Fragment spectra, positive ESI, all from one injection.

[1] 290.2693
290.269[1000] precursor;274.276[268];274.177[15];273.209[25];242.247[228] C15H32NO+ (CH4O2 lost);
212.237[140] C14H30N+ (C2H6O3 lost);171.117[13];122.080[24] C4H12NO3+ (C12H24 lost);118.086[15] C5H12NO2+ (C11H24O lost);88.077[27]
ID: The ion is C16H36NO3+. Class: Organonitrogen compounds. Eluted at 0.8 min.
Chance of each structure for C16H36NO3 [M]+: dodecyl-hydroxy-bis(2-hydroxyethyl)azanium, CCCCCCCCCCCC[N+](O)(CCO)CCO, p=20%; not listed, p=80%

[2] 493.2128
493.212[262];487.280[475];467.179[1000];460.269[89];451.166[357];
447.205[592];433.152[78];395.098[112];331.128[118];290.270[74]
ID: Losses from the precursor: C3H6 to 451.166, CH2O2 to 447.205. Eluted at 0.8 min.

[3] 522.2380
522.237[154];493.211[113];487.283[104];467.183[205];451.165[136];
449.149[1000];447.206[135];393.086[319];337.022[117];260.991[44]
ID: Losses from the precursor: C2H5NO2 to 447.206. Ranked ion formulas (unconfirmed): C23H40NO10S+ 0.33. Eluted at 0.8 min.

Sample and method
Sample origin: Mus musculus
Genotype: wild type
Time: 1 year old
Material: retinal tissue
Study: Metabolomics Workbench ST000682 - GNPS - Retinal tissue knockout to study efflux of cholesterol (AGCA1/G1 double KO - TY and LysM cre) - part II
